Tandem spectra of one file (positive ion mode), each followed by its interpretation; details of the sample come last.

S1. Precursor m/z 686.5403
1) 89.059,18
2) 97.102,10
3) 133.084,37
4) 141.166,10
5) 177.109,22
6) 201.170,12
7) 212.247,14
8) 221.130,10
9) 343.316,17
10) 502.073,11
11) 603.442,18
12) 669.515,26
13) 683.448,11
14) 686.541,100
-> Tentative composition C35H76NO11+. Elutes at 7.8 min.

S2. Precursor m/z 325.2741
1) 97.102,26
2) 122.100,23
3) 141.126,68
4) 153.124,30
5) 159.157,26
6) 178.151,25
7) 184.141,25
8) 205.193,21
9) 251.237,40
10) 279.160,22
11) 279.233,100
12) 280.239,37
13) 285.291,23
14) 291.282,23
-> Tentative composition C20H37O3+. Elutes at 7.8 min.

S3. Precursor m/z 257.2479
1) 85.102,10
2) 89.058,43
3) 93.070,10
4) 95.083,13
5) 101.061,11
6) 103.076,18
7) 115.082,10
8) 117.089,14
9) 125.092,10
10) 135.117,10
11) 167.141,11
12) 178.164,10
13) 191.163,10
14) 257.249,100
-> The ion is C16H33O2+. Elutes at 7.9 min.

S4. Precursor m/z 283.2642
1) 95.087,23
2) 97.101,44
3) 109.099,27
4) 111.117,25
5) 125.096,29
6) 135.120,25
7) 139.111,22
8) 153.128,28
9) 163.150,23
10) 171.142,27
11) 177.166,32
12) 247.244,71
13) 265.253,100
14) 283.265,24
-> The ion is C18H35O2+. Elutes at 8.0 min.

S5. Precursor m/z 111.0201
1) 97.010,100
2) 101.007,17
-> Tentative composition C2H8O3P+. This scan alone may not settle the call. Elutes at 8.2 min.

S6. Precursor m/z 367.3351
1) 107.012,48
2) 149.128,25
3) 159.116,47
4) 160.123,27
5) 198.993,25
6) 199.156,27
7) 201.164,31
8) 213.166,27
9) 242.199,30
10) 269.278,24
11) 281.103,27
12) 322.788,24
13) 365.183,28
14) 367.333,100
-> Tentative composition C27H43+. This scan alone may not settle the call. Some main peaks are unassigned, so the spectrum may be mixed. Elutes at 8.2 min.

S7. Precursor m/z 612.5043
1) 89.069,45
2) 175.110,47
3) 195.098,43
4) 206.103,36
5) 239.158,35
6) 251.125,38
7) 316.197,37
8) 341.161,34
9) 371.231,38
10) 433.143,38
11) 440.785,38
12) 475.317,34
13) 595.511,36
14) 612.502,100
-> Tentative composition C32H70NO9+. This scan alone may not settle the call. Some main peaks are unassigned, so the spectrum may be mixed. Elutes at 8.3 min.

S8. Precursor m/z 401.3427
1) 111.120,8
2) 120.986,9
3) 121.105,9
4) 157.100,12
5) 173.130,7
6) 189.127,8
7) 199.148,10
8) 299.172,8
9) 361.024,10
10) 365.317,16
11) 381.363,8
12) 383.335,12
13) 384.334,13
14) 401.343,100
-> Tentative composition C27H45O2+. Elutes at 8.4 min.

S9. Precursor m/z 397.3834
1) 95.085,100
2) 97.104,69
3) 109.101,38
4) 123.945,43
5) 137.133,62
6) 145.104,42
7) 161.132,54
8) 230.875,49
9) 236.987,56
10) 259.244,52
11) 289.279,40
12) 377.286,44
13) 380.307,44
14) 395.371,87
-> By mass alone: 161.132 C12H17+, 137.133 C10H17+, 109.101 C8H13+. No formula scored well. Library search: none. Elutes at 8.7 min.

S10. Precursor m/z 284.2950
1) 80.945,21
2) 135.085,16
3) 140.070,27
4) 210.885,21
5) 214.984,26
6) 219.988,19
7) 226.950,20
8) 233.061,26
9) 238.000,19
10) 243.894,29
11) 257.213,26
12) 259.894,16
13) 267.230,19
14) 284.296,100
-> Tentative composition C18H38NO+. Some main peaks are unassigned, so the spectrum may be mixed. Elutes at 8.7 min.

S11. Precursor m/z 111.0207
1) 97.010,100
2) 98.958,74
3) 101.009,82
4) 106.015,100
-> Tentative composition C2H8O3P+. This scan alone may not settle the call. Some main peaks are unassigned, so the spectrum may be mixed. Elutes at 8.8 min.

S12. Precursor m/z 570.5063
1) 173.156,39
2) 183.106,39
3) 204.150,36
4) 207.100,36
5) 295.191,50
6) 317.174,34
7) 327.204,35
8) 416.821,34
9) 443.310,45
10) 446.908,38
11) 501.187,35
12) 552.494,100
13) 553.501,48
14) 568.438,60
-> Tentative composition C34H68NO5+. This scan alone may not settle the call. Some main peaks are unassigned, so the spectrum may be mixed. Elutes at 9.0 min.

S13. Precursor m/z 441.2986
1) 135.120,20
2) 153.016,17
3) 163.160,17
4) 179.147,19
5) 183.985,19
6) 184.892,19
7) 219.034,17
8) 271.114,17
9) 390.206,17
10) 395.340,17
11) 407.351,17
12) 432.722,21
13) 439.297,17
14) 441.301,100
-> Tentative composition C26H42NaO4+. Another ion of the same compound would help confirm this. Some main peaks are unassigned, so the spectrum may be mixed. Elutes at 9.0 min.

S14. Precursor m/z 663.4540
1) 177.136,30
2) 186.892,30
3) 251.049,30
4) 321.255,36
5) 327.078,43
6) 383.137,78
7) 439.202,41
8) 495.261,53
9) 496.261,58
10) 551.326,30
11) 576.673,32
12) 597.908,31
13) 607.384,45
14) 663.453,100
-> Tentative composition C42H64O4P+. Some main peaks are unassigned, so the spectrum may be mixed. Elutes at 9.1 min.

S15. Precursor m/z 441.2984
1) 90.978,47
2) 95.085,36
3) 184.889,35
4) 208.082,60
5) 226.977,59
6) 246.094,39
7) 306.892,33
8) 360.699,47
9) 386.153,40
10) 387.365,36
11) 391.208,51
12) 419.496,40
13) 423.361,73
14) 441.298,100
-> Tentative composition C26H42NaO4+. Another ion of the same compound would help confirm this. Some main peaks are unassigned, so the spectrum may be mixed. Elutes at 9.2 min.

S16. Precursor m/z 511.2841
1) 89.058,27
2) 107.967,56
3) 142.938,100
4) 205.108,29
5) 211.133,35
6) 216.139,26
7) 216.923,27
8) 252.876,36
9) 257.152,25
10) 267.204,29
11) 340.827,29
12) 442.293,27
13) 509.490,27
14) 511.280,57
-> By mass alone: 89.058 C4H9O2+. Possible markers: 89.058 (polyethylene glycol unit). No formula scored well. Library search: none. Elutes at 9.3 min.

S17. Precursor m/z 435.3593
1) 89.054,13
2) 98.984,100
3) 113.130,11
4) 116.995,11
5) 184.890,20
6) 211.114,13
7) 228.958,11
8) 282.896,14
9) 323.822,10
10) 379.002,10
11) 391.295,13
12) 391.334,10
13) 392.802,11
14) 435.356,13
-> [M+H]+ of C24H51O4P; best candidate, uncertain: Tris(2-ethylhexyl)phosphate, CCCCC(CC)COP(=O)(OCC(CC)CCCC)OCC(CC)CCCC. Elutes at 9.3 min.
Possible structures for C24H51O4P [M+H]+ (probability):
Tris(2-ethylhexyl)phosphate, CCCCC(CC)COP(=O)(OCC(CC)CCCC)OCC(CC)CCCC 0.56
none of these 0.44
Peaks:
435.356 = C24H52O4P+ precursor
391.334 = C22H48O3P+ loss of C2H4O
391.295 = C21H44O4P+ loss of C3H8
98.984 = H4O4P+

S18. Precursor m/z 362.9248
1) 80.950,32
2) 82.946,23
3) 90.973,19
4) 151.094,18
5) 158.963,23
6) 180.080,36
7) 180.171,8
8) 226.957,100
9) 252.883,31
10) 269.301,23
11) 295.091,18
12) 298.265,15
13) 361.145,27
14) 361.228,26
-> Likely inorganic or metal-containing ion. This scan alone may not settle the call. Elutes at 9.5 min.

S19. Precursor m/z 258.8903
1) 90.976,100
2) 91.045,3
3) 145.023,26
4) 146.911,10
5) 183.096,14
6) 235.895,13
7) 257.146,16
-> Likely inorganic or metal-containing ion. This scan alone may not settle the call. Elutes at 9.5 min.

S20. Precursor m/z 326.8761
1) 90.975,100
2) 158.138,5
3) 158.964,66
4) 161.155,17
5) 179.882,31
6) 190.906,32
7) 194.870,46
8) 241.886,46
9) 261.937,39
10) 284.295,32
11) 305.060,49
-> Likely inorganic or metal-containing ion. This scan alone may not settle the call. Elutes at 9.7 min.

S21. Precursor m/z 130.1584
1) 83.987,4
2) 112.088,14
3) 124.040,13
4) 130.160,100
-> Tentative composition C8H20N+. This scan alone may not settle the call. Elutes at 9.7 min.

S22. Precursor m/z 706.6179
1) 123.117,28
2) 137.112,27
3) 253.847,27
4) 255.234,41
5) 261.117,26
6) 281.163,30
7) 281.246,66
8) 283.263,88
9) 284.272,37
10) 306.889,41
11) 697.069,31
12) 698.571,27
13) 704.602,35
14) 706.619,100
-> By mass alone: 123.117 C9H15+. No formula scored well. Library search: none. Elutes at 9.7 min.

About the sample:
Species: Homo sapiens
Instrument: maXis
Material: skin swab, Foot
Treatment: personal products resumed
Method: C18 positive ESI, maXis Q-TOF
Clinical group: healthy
Time: week 9
Title: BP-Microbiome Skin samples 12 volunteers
